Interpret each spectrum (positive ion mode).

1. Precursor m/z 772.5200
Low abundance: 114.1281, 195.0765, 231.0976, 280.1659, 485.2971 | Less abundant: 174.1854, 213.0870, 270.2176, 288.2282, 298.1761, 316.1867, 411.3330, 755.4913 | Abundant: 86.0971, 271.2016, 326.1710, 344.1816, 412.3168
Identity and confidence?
Low-mass fragments fit 174.1854 C10H24NO+, 114.1281 C7H16N+, 86.0971 C5H12N+. No confident formula. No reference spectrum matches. Eluted at 2331 s.

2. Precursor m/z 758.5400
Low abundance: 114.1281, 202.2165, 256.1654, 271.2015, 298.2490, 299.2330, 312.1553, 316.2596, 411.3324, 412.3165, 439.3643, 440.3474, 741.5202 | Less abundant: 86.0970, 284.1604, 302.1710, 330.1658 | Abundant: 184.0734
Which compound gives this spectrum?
Low-mass fragments fit 114.1281 C7H16N+, 86.0970 C5H12N+. No confident formula. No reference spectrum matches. Eluted at 2332 s.

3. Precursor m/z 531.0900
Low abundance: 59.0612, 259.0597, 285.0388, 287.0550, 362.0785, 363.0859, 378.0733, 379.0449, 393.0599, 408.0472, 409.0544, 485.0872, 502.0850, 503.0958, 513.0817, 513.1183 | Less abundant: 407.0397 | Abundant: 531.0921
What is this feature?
Losses from the precursor: H2O to 513.0817, CO to 503.0958, CH2O2 to 485.0872. Low-mass fragments fit 59.0612 C2H7N2+. Formula candidates: C23H19N2O13+ (score 0.27, explains 92%); C20H23N2O13S+ (score 0.11, explains 92%). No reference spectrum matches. Eluted at 2333 s.

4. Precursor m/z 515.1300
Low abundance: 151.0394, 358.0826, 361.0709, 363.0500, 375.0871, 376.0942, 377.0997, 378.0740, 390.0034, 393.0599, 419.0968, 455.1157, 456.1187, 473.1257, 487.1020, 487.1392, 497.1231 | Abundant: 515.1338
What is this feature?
Formula candidates: C27H24NaO9+ (score 0.40, explains 90%). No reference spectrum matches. Eluted at 2337 s.

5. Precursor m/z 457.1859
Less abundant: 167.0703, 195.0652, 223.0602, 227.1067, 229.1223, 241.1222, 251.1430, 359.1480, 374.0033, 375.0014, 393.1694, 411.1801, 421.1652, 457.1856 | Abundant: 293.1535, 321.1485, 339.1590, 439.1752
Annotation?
Likely calcium adduct ion: CaC16H35NO11+. Confidence 0.63. Eluted at 2339 s.

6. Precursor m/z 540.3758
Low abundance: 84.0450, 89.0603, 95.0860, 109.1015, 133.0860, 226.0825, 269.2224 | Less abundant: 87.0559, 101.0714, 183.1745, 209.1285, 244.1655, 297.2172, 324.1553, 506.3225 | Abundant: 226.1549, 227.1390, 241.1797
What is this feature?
[M+H]+ of C27H49N5O6; a weak lead is CCCCCCCCCCCC(=O)NC(CC(N)=O)C(=O)NC(CCC(N)=O)C(=O)NC(C=O)CC(C)C or something close to it. Likely class: Carboxylic acids and derivatives. Confidence 0.57. Eluted at 2340 s.
Annotated peaks: 84.0450 C4H6NO+ | 87.0559 C3H7N2O+ | 95.0860 C7H11+ | 101.0714 C4H9N2O+ | 109.1015 C8H13+ | 183.1745 C12H23O+ | 209.1285 C11H17N2O2+ | 226.0825 C9H12N3O4+ | 226.1549 C11H20N3O2+ | 227.1390 C11H19N2O3+ | 241.1797 C14H25O3+ | 244.1655 C11H22N3O3+ | 269.2224 C15H29N2O2+ | 297.2172 C16H29N2O3+ | 324.1553 C15H22N3O5+
Chance of each structure for C27H49N5O6 [M+H]+: 57% CCCCCCCCCCCC(=O)NC(CC(N)=O)C(=O)NC(CCC(N)=O)C(=O)NC(C=O)CC(C)C | 43% not listed

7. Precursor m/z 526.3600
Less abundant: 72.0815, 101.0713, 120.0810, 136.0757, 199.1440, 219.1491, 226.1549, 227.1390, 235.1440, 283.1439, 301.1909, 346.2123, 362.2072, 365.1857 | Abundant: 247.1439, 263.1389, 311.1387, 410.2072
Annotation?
Low-mass fragments fit 120.0810 C8H10N+, 101.0713 C4H9N2O+, 72.0815 C4H10N+. Formula candidates: C26H48N5O6+ (score 0.09, explains 88%). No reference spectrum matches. Eluted at 2341 s.

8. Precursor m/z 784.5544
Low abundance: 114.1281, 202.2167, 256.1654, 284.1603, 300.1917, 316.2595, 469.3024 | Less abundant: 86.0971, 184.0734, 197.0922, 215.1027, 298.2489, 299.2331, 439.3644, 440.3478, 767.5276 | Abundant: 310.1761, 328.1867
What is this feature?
Losses from the precursor: NH3 to 767.5276. Low-mass fragments fit 114.1281 C7H16N+, 86.0971 C5H12N+. No confident formula. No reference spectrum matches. Eluted at 2344 s.

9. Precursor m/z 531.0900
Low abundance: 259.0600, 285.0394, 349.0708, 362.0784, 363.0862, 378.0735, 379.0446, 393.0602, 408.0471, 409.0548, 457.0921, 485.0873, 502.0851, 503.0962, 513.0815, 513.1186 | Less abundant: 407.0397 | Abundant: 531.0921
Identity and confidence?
Losses from the precursor: H2O to 513.0815, CO to 503.0962, CH2O2 to 485.0873. Formula candidates: C26H20NaO11+ (score 0.53, explains 92%); C28H19O11+ (score 0.32, explains 92%). Top candidate: [M+Na]+ of C26H20O11. If C26H20NaO11+: fragments: 513.0815 C26H18NaO10+, 503.0962 C25H20NaO10+, 485.0873 C25H18NaO9+, 259.0600 C14H11O5+. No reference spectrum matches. Eluted at 2350 s.

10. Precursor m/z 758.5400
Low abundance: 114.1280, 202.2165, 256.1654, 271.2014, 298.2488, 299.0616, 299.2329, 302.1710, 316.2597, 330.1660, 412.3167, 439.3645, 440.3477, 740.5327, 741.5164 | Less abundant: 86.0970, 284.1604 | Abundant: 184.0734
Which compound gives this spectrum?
Low-mass fragments fit 114.1280 C7H16N+, 86.0970 C5H12N+. No confident formula. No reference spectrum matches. Eluted at 2350 s.

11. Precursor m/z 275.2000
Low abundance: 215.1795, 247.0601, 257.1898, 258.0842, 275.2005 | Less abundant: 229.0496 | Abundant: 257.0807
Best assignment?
Ion formula probably C18H27O2+. This ion alone may not settle the call. Some main peaks are unassigned, so the spectrum may be mixed. Eluted at 2355 s.

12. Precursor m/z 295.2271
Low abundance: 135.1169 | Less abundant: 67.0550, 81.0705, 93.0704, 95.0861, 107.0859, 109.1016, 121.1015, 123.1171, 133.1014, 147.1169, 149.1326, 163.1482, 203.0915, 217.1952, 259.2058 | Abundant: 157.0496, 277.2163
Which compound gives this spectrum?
Composition C18H31O3+; not identified further. Confidence 1.00. Eluted at 2356 s.
Annotated peaks: 67.0550 C5H7+ | 81.0705 C6H9+ | 93.0704 C7H9+ | 95.0861 C7H11+ | 107.0859 C8H11+ | 109.1016 C8H13+ | 121.1015 C9H13+ | 123.1171 C9H15+ | 133.1014 C10H13+ | 135.1169 C10H15+ | 147.1169 C11H15+ | 149.1326 C11H17+ | 163.1482 C12H19+ | 217.1952 C16H25+ (loss of C2H6O3) | 259.2058 C18H27O+ (loss of 2 H2O) | 277.2163 C18H29O2+ (loss of H2O)

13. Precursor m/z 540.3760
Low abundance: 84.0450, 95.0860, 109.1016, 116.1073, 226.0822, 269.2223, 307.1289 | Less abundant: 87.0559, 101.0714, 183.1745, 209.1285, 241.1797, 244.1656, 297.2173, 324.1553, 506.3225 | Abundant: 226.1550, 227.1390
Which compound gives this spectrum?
[M+H]+ of C27H49N5O6; a weak lead is CCCCCCCCCCCC(=O)NC(CC(N)=O)C(=O)NC(CCC(N)=O)C(=O)NC(C=O)CC(C)C or something close to it. Likely class: Carboxylic acids and derivatives. Confidence 0.57. Eluted at 2357 s.
Annotated peaks: 84.0450 C4H6NO+ | 87.0559 C3H7N2O+ | 95.0860 C7H11+ | 101.0714 C4H9N2O+ | 109.1016 C8H13+ | 116.1073 C6H14NO+ | 183.1745 C12H23O+ | 209.1285 C11H17N2O2+ | 226.0822 C9H12N3O4+ | 226.1550 C11H20N3O2+ | 227.1390 C11H19N2O3+ | 241.1797 C14H25O3+ | 244.1656 C11H22N3O3+ | 269.2223 C15H29N2O2+ | 297.2173 C16H29N2O3+ | 324.1553 C15H22N3O5+
Chance of each structure for C27H49N5O6 [M+H]+: 57% CCCCCCCCCCCC(=O)NC(CC(N)=O)C(=O)NC(CCC(N)=O)C(=O)NC(C=O)CC(C)C | 43% not listed

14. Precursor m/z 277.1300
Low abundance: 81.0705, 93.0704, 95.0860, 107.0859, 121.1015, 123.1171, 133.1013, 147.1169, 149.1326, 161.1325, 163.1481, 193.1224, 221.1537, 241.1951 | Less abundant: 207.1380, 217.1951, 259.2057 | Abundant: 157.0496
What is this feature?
Low-mass fragments fit 161.1325 C12H17+, 147.1169 C11H15+, 133.1013 C10H13+, 123.1171 C9H15+, 121.1015 C9H13+, 107.0859 C8H11+, 95.0860 C7H11+, 93.0704 C7H9+, 81.0705 C6H9+. No confident formula. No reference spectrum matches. Eluted at 2361 s.

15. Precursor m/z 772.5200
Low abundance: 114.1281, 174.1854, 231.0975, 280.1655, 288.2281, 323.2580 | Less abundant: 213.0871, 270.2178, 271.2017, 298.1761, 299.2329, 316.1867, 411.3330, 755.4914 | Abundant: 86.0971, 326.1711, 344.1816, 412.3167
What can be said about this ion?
Low-mass fragments fit 174.1854 C10H24NO+, 114.1281 C7H16N+, 86.0971 C5H12N+. No confident formula. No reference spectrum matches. Eluted at 2363 s.

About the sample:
Organism: Aspergillus nidulans
Mass spectrometer: Q Exactive
Preparation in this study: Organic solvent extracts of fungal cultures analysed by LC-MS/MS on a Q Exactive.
Study design: Aspergillus nidulans wild type is compared with a strain in which the histone deacetylase RpdA is knocked down, to see how HDAC loss changes the secondary metabolome. Three biological replicates of each strain were extracted with organic solvent.
Strain: FGSC A4
Extract: organic solvent extract
Genotype: rpdA knockdown
Project: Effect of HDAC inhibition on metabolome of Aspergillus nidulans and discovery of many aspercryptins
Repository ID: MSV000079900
